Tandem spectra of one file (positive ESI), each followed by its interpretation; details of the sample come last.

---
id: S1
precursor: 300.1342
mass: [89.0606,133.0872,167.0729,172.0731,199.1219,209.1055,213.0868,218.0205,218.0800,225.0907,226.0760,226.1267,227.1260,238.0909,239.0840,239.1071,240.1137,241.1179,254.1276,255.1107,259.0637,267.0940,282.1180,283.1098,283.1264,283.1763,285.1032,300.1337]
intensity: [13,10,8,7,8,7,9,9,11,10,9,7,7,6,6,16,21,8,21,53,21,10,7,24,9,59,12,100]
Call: Best ion formula, uncertain: C16H18N3O3+. Observed at 23 s.

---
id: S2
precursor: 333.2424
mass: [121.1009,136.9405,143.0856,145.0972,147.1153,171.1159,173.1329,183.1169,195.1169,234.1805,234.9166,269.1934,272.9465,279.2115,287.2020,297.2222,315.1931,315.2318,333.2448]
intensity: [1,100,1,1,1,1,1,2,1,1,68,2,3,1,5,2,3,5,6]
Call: Best ion formula, uncertain: C21H33O3+. Some main peaks are unassigned, so the spectrum may be mixed. Observed at 28 s.

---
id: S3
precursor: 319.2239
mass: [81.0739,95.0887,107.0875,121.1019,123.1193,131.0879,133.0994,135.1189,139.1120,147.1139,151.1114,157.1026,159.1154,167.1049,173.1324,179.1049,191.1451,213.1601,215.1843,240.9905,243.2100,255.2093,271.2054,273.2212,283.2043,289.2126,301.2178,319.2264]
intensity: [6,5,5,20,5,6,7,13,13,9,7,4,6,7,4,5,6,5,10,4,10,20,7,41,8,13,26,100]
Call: Best ion formula, uncertain: C18H32NaO3+. Observed at 46 s.

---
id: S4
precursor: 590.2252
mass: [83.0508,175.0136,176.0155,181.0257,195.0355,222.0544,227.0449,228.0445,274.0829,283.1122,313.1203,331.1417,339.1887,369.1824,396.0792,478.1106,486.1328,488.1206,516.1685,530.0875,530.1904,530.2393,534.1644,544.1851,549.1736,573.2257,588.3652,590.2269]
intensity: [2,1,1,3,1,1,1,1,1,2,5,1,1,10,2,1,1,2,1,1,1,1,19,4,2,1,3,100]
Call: Neutral losses: C2H6O to 544.1851, C4H8 to 534.1644. Observed at 47 s.

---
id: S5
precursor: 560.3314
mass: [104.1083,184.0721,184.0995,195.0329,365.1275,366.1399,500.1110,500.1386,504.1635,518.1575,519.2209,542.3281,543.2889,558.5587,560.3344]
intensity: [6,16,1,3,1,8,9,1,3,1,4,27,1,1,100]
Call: Ion formula C28H51NO8P+; adduct and structure open. A better scan would help confirm this. Observed at 54 s.

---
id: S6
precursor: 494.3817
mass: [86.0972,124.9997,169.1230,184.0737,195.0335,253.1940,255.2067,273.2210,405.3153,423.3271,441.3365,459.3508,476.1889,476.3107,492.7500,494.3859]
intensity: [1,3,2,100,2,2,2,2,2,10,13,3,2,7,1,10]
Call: Ranked ion formulas (unconfirmed): C29H52NO5+ 0.55. If C29H52NO5+: peaks explained: 441.3365 C29H45O3+, 423.3271 C29H43O2+. Observed at 64 s.

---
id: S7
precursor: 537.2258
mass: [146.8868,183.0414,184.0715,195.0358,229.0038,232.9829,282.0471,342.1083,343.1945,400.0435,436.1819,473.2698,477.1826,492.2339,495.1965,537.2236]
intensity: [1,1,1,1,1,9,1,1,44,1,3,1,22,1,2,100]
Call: Ranked ion formulas (unconfirmed): C27H38KN4O3S+ 0.48. Observed at 114 s.

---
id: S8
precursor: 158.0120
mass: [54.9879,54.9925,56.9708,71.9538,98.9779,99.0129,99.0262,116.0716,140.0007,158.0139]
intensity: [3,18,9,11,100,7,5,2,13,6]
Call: Reads as inorganic or metal-containing ion. Observed at 173 s.

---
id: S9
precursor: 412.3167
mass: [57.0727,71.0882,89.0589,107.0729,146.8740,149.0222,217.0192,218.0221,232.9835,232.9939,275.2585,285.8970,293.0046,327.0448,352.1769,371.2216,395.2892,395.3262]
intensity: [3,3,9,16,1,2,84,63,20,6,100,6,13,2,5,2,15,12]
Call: Neutral losses: NH3 to 395.2892. Fragments with one fitting formula: 89.0589 C4H9O2+. Observed at 187 s.

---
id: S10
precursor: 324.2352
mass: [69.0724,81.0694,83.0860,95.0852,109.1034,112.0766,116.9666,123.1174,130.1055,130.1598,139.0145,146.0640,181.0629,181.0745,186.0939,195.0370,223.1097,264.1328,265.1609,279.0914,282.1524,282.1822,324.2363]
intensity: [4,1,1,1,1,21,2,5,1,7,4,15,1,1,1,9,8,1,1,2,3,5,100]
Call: Best ion formula, uncertain: C19H34NOS+. Observed at 213 s.
Assigned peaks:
  95.0852: C7H11+
  112.0766: C6H10NO+
  123.1174: C9H15+
  130.1598: C8H20N+
  146.0640: C6H12NOS+
  186.0939: C9H16NOS+
  324.2363: precursor

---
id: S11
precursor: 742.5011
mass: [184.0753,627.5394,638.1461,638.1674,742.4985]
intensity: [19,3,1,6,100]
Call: Likely the lipid PC 32:4;O (C40H72NO9P, [M+H]+). Observed at 227 s.
Assigned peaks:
  184.0753: C12H10NO+
  742.4985: precursor

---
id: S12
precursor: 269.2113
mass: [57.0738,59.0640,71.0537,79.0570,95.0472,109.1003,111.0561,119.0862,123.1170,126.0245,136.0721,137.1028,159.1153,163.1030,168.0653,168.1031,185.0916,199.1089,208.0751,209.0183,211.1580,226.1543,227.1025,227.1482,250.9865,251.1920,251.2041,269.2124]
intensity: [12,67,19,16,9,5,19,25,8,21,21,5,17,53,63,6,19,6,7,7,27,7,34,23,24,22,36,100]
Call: Fragments with one fitting formula: 123.1170 C9H15+. Observed at 229 s.

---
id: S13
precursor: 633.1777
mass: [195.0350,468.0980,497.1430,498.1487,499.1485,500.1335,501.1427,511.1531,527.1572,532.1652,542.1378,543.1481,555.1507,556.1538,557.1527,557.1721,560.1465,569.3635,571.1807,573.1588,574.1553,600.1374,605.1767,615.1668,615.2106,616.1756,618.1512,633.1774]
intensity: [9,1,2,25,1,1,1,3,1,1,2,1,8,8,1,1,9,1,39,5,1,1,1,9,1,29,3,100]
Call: Neutral losses: H2O to 615.1668, C2H4O2 to 573.1588. Observed at 240 s.

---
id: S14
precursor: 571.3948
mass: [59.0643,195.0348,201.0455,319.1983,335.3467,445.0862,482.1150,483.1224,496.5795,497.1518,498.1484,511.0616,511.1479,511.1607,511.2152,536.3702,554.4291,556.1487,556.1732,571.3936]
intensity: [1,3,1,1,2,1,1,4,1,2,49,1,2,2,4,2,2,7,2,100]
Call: Best ion formula, uncertain: C33H56NaO6+. This ion alone may not settle the call. Observed at 251 s.

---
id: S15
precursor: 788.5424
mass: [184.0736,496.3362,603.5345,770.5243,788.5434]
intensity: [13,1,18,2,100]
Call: Likely the lipid PS 36:2 (C42H78NO10P, [M+H]+). Observed at 261 s.
Assigned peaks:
  184.0736: C5H15NO4P+
  603.5345: C39H71O4+
  788.5434: precursor

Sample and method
Species named by the depositors: Homo sapiens/Rattus norvegicus
Sample metadata: method: QTOF positive mode
Title: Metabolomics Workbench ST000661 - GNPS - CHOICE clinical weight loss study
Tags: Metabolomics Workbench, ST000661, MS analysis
